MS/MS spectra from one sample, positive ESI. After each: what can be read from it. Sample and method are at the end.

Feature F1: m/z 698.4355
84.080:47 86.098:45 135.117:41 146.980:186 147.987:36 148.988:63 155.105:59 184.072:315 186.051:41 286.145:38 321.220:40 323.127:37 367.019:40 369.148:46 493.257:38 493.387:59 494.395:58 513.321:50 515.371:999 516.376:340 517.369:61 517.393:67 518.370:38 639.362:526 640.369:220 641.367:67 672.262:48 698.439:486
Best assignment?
Best ion formula, uncertain: C35H66NNaO9P+. Retention time: 479 s.
Peak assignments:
84.080 C5H10N+
135.117 C10H15+
513.321 C24H50O9P+
639.362 C32H57NaO9P+
698.439 C35H66NNaO9P+ precursor

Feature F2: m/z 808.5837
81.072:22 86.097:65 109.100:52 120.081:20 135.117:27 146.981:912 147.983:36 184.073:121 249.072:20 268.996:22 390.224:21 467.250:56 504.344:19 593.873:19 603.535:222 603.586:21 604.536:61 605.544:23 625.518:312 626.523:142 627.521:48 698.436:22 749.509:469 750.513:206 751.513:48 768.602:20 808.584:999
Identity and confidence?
The ion is C44H84NNaO8P+. Class: Glycerophospholipids. Retention time: 480 s.
Peak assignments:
86.097 C5H12N+
109.100 C8H13+
146.981 C2H5NaO4P+
467.250 C23H41NaO6P+
749.509 C41H75NaO8P+
808.584 C44H84NNaO8P+ precursor

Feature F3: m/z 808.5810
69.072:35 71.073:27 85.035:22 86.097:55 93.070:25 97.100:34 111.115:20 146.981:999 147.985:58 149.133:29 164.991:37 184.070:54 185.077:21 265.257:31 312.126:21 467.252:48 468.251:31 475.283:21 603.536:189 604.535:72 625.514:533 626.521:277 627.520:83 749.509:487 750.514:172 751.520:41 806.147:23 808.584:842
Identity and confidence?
The ion is C44H84NNaO8P+. Class: Glycerophospholipids. Retention time: 481 s.
Peak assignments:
86.097 C5H12N+
146.981 C2H5NaO4P+
467.252 C23H41NaO6P+
749.509 C41H75NaO8P+
808.584 C44H84NNaO8P+ precursor

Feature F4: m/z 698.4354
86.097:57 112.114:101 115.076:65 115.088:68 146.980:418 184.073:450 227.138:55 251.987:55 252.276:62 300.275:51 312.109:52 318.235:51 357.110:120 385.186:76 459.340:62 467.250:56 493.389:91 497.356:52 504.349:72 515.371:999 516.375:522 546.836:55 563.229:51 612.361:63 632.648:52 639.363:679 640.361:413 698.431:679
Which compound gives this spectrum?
Best ion formula, uncertain: C35H66NNaO9P+. Retention time: 482 s.
Peak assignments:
86.097 C5H12N+
115.076 C6H11O2+
146.980 C2H5NaO4P+
459.340 C27H48NaO4+
467.250 C23H41NaO6P+
639.363 C32H57NaO9P+
640.361 C31H56NNaO9P+
698.431 C35H66NNaO9P+ precursor

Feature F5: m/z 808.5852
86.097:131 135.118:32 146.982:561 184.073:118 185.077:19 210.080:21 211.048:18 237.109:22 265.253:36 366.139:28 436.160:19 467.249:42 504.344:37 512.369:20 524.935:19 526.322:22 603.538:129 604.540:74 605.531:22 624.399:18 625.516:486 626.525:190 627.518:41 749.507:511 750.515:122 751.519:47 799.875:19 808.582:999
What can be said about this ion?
The ion is C44H84NNaO8P+. Class: Glycerophospholipids. Retention time: 483 s.
Peak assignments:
86.097 C5H12N+
135.118 C10H15+
146.982 C2H5NaO4P+
265.253 C18H33O+
603.538 C39H71O4+
749.507 C41H75NaO8P+
808.582 C44H84NNaO8P+ precursor

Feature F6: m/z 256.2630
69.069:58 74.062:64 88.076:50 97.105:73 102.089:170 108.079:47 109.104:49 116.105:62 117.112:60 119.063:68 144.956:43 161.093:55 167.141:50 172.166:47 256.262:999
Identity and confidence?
Ion C16H34NO+, likely [M+H]+ of C16H33NO; structure open. Retention time: 495 s.

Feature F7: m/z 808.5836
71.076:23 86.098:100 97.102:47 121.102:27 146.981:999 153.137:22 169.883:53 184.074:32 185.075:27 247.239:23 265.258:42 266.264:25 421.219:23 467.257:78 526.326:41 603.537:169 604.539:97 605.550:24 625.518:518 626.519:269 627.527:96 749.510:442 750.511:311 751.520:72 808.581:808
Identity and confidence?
The ion is C44H84NNaO8P+. Class: Glycerophospholipids. Retention time: 498 s.
Peak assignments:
86.098 C5H12N+
97.102 C7H13+
146.981 C2H5NaO4P+
467.257 C23H41NaO6P+
749.510 C41H75NaO8P+
750.511 C40H74NNaO8P+
751.520 C41H77NaO8P+
808.581 C44H84NNaO8P+ precursor

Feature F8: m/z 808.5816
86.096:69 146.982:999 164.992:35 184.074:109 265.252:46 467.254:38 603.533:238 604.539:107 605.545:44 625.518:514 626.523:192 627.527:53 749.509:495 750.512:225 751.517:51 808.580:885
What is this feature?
Ion C44H84NNaO8P+, likely [M+Na]+ of C44H84NO8P; structure open. Class: Glycerophospholipids. Retention time: 499 s.
Peak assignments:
86.096 C5H12N+
146.982 C2H5NaO4P+
749.509 C41H75NaO8P+
808.580 C44H84NNaO8P+ precursor

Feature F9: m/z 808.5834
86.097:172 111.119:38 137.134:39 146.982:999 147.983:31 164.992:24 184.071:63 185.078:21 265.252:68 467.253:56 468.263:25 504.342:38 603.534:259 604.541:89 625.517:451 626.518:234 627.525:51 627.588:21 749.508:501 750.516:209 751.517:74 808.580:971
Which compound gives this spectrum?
The ion is C44H84NNaO8P+. Class: Glycerophospholipids. Retention time: 501 s.
Peak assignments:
86.097 C5H12N+
146.982 C2H5NaO4P+
467.253 C23H41NaO6P+
749.508 C41H75NaO8P+
808.580 C44H84NNaO8P+ precursor

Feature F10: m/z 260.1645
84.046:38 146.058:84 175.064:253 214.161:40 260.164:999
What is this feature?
[M+H]+ of C16H21NO2; best candidate, uncertain: 2-heptyl-3-hydroxy-4(1H)-Quinolone, CCCCCCCc1nc2ccccc2c(O)c1O. Class: Quinolines and derivatives. Retention time: 502 s.
Structure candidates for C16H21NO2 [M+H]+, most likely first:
2-heptyl-3-hydroxy-4(1H)-Quinolone, CCCCCCCc1nc2ccccc2c(O)c1O: 0.52
none of these: 0.48
Peak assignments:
84.046 C4H6NO+
214.161 C15H20N+
260.164 C16H22NO2+ precursor

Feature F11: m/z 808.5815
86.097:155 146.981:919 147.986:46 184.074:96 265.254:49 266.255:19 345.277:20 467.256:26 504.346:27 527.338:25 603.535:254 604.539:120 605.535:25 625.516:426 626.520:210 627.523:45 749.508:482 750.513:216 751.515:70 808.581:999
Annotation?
Ion C44H84NNaO8P+, likely [M+Na]+ of C44H84NO8P; structure open. Class: Glycerophospholipids. Retention time: 516 s.
Peak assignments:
86.097 C5H12N+
146.981 C2H5NaO4P+
265.254 C18H33O+
749.508 C41H75NaO8P+
808.581 C44H84NNaO8P+ precursor

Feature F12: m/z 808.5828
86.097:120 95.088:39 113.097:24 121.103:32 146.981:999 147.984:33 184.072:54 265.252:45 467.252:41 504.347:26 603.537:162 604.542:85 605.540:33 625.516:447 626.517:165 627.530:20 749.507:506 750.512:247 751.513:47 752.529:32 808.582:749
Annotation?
Ion C44H84NNaO8P+, likely [M+Na]+ of C44H84NO8P; structure open. Class: Glycerophospholipids. Retention time: 517 s.
Peak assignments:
86.097 C5H12N+
146.981 C2H5NaO4P+
467.252 C23H41NaO6P+
749.507 C41H75NaO8P+
808.582 C44H84NNaO8P+ precursor

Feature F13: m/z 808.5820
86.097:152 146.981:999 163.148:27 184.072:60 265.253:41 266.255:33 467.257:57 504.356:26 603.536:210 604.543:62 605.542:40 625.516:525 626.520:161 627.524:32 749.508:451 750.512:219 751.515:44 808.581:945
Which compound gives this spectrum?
The ion is C44H84NNaO8P+. Class: Glycerophospholipids. Retention time: 519 s.
Peak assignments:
86.097 C5H12N+
146.981 C2H5NaO4P+
265.253 C18H33O+
749.508 C41H75NaO8P+
808.581 C44H84NNaO8P+ precursor

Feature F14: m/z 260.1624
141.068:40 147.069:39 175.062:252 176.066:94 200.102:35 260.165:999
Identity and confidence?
[M+H]+ of C16H21NO2, probably 2-heptyl-3-hydroxy-4(1H)-Quinolone, CCCCCCCc1nc2ccccc2c(O)c1O. Class: Quinolines and derivatives. A better scan would help confirm this. Retention time: 524 s.
Structure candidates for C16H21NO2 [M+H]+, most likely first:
2-heptyl-3-hydroxy-4(1H)-Quinolone, CCCCCCCc1nc2ccccc2c(O)c1O: 0.75
none of these: 0.25

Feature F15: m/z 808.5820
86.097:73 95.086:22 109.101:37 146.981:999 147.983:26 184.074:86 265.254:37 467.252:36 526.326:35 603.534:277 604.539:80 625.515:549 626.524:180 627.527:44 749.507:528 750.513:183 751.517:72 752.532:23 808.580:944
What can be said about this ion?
Ion C44H84NNaO8P+, likely [M+Na]+ of C44H84NO8P; structure open. Class: Glycerophospholipids. Retention time: 534 s.
Peak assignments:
86.097 C5H12N+
146.981 C2H5NaO4P+
749.507 C41H75NaO8P+
808.580 C44H84NNaO8P+ precursor

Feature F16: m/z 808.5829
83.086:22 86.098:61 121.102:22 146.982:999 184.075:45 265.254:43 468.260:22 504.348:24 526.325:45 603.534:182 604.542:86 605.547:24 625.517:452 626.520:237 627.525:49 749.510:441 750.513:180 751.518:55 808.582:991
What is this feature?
Ion C44H84NNaO8P+, likely [M+Na]+ of C44H84NO8P; structure open. Class: Glycerophospholipids. Retention time: 537 s.
Peak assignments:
146.982 C2H5NaO4P+
184.075 C12H10NO+
265.254 C18H33O+
626.520 C35H74NNaO4P+
749.510 C41H75NaO8P+
808.582 C44H84NNaO8P+ precursor

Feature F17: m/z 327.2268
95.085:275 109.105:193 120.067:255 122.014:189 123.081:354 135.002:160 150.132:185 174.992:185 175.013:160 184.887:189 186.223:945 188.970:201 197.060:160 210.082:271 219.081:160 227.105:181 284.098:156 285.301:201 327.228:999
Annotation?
Formula candidates: C17H31N2O4+ 0.09. Retention time: 544 s.

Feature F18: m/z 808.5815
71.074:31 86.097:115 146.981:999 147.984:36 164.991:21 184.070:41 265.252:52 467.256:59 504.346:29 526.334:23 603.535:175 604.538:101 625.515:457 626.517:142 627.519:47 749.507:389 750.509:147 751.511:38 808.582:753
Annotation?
Ion C44H84NNaO8P+, likely [M+Na]+ of C44H84NO8P; structure open. Class: Glycerophospholipids. Retention time: 552 s.
Peak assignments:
86.097 C5H12N+
146.981 C2H5NaO4P+
467.256 C23H41NaO6P+
749.507 C41H75NaO8P+
808.582 C44H84NNaO8P+ precursor

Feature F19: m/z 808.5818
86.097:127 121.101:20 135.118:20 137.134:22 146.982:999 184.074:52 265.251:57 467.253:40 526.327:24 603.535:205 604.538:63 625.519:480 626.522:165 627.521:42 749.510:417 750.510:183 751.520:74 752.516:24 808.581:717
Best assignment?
Ion C44H84NNaO8P+, likely [M+Na]+ of C44H84NO8P; structure open. Class: Glycerophospholipids. Retention time: 554 s.
Peak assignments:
86.097 C5H12N+
146.982 C2H5NaO4P+
467.253 C23H41NaO6P+
749.510 C41H75NaO8P+
751.520 C41H77NaO8P+
808.581 C44H84NNaO8P+ precursor

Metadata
Instrument: impact
Preparation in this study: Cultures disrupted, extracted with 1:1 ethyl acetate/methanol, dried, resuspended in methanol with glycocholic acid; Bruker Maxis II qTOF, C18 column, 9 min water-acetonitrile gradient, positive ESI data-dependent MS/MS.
Run details: medium: SCFM3 artificial sputum medium; setting: static 24-well plate, 37 C; time: 72 h; run type: medium control
Title: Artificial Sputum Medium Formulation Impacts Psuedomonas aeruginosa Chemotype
